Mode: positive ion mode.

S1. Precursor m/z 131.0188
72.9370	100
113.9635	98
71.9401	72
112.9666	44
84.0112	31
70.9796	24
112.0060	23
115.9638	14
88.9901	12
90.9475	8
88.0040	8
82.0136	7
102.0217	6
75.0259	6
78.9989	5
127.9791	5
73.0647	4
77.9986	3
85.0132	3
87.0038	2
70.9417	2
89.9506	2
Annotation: Likely inorganic or metal-containing ion. tR 0.9 min.

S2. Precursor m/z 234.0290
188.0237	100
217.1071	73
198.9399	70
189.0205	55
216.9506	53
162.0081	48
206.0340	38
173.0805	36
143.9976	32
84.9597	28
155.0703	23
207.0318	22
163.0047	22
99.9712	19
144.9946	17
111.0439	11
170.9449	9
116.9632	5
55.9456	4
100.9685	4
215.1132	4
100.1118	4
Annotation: No formula scored well. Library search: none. tR 0.9 min.

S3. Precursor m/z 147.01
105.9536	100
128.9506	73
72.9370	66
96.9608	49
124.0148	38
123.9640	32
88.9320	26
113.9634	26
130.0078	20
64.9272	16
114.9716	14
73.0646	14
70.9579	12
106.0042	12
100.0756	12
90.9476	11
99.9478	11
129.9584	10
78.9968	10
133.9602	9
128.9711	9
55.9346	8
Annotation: Likely inorganic or metal-containing ion. tR 0.4 min.

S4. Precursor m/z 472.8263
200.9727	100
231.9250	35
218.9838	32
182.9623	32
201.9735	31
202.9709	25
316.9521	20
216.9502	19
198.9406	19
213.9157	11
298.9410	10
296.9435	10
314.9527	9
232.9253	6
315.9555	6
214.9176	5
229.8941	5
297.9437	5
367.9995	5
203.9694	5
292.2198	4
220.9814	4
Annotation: Likely inorganic or metal-containing ion. tR 1.0 min.

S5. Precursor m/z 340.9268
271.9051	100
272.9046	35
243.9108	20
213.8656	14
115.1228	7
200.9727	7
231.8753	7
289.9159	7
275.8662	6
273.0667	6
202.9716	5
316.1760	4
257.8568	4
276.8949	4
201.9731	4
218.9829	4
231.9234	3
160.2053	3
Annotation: Likely inorganic or metal-containing ion. tR 0.9 min.

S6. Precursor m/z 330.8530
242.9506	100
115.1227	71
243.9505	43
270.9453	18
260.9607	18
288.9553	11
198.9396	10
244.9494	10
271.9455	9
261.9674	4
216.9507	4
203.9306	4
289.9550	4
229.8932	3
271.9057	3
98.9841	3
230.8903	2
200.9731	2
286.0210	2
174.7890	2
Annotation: Likely inorganic or metal-containing ion. tR 1.0 min.

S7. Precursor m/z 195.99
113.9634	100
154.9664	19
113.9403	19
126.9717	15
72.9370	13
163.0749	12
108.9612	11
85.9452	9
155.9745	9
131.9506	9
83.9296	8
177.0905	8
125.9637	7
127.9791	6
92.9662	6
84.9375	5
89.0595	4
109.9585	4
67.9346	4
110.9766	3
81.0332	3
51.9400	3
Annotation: Likely inorganic or metal-containing ion. tR 0.7 min.

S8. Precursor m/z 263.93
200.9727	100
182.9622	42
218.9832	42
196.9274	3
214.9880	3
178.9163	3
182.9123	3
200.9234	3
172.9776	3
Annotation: Likely inorganic or metal-containing ion. tR 1.0 min.

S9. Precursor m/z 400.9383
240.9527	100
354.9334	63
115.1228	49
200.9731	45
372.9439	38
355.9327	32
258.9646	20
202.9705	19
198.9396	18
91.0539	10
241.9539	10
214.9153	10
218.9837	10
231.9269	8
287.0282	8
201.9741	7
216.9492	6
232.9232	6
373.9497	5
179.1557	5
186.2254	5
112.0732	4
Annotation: Likely inorganic or metal-containing ion. tR 0.9 min.

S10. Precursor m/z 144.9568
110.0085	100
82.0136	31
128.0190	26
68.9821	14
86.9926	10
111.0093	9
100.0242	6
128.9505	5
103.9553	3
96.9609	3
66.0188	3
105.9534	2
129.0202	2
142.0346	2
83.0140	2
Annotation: Likely inorganic or metal-containing ion. A better scan would help confirm this. tR 0.8 min.

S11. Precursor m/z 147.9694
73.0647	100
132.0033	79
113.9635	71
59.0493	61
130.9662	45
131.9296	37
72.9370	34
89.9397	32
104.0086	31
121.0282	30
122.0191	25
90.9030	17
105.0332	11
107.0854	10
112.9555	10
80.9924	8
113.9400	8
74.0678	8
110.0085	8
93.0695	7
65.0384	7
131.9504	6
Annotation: No formula scored well. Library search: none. tR 0.3 min.

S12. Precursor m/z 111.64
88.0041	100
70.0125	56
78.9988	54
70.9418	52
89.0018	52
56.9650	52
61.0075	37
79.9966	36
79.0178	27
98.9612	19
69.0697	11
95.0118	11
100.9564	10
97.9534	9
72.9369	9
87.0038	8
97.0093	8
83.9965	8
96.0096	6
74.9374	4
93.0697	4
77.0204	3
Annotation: No formula scored well. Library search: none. tR 0.4 min.

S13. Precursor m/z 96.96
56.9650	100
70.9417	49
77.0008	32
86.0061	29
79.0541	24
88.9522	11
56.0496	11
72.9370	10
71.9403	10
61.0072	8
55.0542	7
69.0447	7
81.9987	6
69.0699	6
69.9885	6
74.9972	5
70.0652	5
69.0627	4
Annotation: No formula scored well. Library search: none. tR 0.8 min.

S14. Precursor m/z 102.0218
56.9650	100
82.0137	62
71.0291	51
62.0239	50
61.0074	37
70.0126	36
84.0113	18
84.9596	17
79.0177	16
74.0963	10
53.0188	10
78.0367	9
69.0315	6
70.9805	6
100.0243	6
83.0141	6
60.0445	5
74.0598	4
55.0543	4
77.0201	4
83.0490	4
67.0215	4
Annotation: No formula scored well. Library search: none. tR 0.8 min.

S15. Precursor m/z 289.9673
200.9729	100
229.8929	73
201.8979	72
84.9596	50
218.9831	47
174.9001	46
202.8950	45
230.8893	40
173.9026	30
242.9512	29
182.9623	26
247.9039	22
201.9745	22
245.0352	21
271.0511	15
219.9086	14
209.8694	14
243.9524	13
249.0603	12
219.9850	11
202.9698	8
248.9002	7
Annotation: Likely inorganic or metal-containing ion. tR 0.9 min.

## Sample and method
Listed for the study as a whole: Bacteria, Fungi
Acquired on: Q Exactive Plus
Study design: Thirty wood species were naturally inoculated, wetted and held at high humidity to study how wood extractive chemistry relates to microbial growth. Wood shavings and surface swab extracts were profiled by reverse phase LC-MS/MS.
This injection: extract: ethanol swab extract; method: reverse phase LC-MS/MS, Q Exactive Plus; material: surface swab extract (ethanol) of wetted wood coupon
Title: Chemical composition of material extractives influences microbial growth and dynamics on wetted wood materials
Tags: metabolomics, built environment, wood
Repository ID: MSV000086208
